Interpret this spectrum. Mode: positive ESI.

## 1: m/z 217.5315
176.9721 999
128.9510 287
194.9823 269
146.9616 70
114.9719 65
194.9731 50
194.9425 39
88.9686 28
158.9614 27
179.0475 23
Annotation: Reads as inorganic or metal-containing ion. Confidence 0.65. tR 7.0 min.

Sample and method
Species: Gossypium
Acquired on: Q Exactive
Preparation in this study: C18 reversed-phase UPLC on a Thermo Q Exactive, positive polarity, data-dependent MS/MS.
This injection: material: cotton leaves; method: C18 reversed phase UPLC, positive mode, Q Exactive
Project: Massive Cotton pos gutcontent faeces
MassIVE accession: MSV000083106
